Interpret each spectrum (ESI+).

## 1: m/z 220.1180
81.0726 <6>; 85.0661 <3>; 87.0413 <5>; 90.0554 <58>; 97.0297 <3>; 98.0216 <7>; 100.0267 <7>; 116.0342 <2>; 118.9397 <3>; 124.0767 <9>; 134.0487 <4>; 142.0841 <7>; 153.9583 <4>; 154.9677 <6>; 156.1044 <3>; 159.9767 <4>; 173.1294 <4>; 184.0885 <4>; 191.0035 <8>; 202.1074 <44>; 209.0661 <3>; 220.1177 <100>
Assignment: [M+H]+ of C9H17NO5; a weak lead is pantothenic acid, CC(C)(CO)C(O)C(=O)NCCC(=O)O or something close to it. Confidence 0.65. RT = 0.6 min.
Candidates for C9H17NO5 [M+H]+, with the chance of each: pantothenic acid, CC(C)(CO)C(O)C(=O)NCCC(=O)O (43%); 2-[(2,4-dihydroxy-3,3-dimethylbutanoyl)amino]propanoic acid, CC(NC(=O)C(O)C(C)(C)CO)C(=O)O (3%); none of these (54%)
Assigned peaks: m/z 90.0554 C3H8NO2+; m/z 116.0342 C4H6NO3+; m/z 124.0767 C7H10NO+; m/z 202.1074 C9H16NO4+; m/z 220.1177 C9H18NO5+ precursor

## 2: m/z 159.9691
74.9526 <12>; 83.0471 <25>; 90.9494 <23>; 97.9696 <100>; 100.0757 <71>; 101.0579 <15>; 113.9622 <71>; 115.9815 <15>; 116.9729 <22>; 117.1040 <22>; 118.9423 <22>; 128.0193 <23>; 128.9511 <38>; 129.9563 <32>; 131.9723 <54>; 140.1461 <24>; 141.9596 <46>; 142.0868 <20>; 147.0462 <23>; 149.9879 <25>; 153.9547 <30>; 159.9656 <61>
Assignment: Ion formula probably C4H2NO4S+. This spectrum alone may not be enough to confirm it. RT = 0.6 min

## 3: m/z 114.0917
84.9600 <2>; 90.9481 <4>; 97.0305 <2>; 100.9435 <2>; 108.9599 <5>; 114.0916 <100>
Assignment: Ion formula probably C6H12NO+. RT = 0.7 min

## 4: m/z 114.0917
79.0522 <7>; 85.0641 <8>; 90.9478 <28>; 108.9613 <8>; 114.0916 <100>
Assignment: Ion formula probably C6H12NO+. This scan alone may not settle the call. RT = 0.7 min

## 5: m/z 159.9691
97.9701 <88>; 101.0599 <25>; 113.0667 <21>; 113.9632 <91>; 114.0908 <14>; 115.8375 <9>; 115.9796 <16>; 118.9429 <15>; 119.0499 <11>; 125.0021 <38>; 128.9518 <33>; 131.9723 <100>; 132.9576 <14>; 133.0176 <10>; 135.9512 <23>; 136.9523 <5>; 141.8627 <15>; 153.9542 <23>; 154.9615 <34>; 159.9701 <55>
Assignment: Ion formula probably C4H2NO4S+. This scan alone may not settle the call. RT = 0.8 min

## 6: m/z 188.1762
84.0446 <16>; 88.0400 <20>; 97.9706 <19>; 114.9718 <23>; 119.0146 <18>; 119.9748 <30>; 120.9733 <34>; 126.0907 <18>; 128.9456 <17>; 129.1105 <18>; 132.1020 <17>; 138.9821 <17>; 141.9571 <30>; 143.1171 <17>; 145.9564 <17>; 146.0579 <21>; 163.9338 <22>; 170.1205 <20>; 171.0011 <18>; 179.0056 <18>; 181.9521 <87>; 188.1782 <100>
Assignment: No formula scored well. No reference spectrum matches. RT = 0.8 min

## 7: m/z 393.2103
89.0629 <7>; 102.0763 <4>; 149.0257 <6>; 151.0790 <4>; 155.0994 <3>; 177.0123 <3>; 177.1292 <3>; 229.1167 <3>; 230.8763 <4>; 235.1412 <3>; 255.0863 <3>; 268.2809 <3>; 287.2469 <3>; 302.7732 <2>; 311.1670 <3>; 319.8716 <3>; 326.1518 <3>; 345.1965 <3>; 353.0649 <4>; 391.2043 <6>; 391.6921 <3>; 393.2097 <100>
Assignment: Ion formula probably C16H34NaO9+. Another ion of the same compound would help confirm this. RT = 0.8 min

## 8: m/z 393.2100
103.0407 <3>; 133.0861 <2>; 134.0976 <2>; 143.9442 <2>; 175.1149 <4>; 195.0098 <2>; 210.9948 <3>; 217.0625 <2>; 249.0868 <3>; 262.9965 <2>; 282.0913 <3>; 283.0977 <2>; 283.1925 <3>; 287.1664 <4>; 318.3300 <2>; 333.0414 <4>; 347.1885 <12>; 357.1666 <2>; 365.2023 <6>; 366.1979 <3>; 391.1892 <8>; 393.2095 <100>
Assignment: Ion formula probably C16H34NaO9+. Another ion of the same compound would help confirm this. RT = 0.8 min

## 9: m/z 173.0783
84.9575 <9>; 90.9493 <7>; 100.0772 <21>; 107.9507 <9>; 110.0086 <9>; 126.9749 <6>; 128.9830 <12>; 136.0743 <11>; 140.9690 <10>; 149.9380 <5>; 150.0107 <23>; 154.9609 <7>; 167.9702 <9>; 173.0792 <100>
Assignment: Ion formula probably C6H14NaO4+. Another ion of the same compound would help confirm this. RT = 0.8 min

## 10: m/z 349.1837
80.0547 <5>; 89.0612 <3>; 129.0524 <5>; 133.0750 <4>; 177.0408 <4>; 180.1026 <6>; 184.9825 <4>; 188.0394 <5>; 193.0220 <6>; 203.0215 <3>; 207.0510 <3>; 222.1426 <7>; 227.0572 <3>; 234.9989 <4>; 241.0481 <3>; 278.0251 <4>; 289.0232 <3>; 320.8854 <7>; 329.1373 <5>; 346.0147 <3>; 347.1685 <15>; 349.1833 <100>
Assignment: Ion formula probably C14H30NaO8+. Another ion of the same compound would help confirm this. RT = 0.9 min

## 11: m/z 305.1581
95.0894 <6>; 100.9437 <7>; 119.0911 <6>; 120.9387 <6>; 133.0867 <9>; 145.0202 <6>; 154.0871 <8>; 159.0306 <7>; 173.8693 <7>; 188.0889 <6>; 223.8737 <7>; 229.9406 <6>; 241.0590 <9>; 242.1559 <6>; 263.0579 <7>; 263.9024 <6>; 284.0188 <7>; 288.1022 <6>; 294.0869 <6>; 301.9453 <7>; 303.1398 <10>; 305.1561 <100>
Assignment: Ion formula probably C12H26NaO7+. Another ion of the same compound would help confirm this. RT = 0.9 min

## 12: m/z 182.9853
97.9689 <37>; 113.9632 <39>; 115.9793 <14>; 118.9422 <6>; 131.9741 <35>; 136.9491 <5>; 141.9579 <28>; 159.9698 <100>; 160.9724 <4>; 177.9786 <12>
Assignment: Reads as inorganic or metal-containing ion. Confidence 0.80. RT = 1.1 min

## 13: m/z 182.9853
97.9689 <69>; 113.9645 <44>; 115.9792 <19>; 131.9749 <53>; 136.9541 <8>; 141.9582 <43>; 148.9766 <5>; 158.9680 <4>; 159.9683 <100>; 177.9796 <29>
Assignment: Reads as inorganic or metal-containing ion. Confidence 0.80. RT = 1.1 min

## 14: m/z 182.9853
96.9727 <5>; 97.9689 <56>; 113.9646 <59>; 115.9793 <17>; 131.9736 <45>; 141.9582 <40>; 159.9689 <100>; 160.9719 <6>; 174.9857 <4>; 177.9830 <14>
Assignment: Reads as inorganic or metal-containing ion. Confidence 0.80. RT = 1.1 min

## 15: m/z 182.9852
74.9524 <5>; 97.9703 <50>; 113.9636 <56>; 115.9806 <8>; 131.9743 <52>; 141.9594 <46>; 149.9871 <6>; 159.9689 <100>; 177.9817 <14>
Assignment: Reads as inorganic or metal-containing ion. Confidence 0.80. RT = 1.2 min

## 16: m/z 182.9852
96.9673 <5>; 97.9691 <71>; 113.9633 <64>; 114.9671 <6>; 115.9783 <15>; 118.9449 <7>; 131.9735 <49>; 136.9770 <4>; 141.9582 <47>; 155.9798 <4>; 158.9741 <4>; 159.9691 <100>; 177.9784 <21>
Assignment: Reads as inorganic or metal-containing ion. Confidence 0.80. RT = 1.2 min

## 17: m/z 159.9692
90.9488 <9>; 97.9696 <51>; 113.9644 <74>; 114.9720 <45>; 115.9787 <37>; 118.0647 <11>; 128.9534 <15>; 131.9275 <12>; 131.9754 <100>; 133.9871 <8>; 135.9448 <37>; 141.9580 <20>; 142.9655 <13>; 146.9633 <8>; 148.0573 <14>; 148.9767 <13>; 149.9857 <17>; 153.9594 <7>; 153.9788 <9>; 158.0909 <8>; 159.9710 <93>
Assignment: Reads as inorganic or metal-containing ion. Confidence 0.80. RT = 1.3 min

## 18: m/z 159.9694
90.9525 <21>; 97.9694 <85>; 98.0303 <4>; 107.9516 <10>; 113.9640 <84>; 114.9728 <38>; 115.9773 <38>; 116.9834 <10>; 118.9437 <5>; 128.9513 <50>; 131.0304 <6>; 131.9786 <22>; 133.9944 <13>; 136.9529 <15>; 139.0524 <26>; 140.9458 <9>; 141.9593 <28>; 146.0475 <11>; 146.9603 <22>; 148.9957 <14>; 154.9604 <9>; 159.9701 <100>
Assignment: Reads as inorganic or metal-containing ion. Confidence 0.80. RT = 1.3 min

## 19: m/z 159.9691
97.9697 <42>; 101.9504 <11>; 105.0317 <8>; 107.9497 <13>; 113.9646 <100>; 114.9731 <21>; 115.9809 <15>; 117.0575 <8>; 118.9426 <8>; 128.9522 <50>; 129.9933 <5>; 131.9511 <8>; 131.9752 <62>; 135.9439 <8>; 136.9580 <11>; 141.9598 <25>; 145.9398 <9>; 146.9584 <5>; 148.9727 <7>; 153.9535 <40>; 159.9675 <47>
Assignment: Reads as inorganic or metal-containing ion. Confidence 0.80. RT = 1.3 min

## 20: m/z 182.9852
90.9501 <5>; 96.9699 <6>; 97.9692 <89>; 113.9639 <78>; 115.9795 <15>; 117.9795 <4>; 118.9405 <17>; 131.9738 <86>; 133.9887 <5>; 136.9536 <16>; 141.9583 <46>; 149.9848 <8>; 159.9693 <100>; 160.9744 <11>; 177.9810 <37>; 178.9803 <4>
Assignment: Reads as inorganic or metal-containing ion. Confidence 0.80. RT = 1.4 min

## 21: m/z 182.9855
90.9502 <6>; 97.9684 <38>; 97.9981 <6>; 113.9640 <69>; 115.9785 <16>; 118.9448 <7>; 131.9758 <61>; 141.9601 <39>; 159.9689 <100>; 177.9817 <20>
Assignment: Reads as inorganic or metal-containing ion. Confidence 0.80. RT = 1.4 min

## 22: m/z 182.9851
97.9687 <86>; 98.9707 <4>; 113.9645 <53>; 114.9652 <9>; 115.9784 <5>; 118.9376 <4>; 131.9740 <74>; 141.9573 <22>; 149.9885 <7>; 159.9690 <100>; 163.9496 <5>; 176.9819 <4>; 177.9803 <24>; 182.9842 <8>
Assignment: Reads as inorganic or metal-containing ion. Confidence 0.80. RT = 1.4 min

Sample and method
Organism: Homo sapiens
Instrument: maXis
Method: RP C18 LC-MS/MS positive, maXis qTOF
Material: feces (swab extract)
Extract: 90% ethanol
Data set: AMG 500 antibiotics 09222016
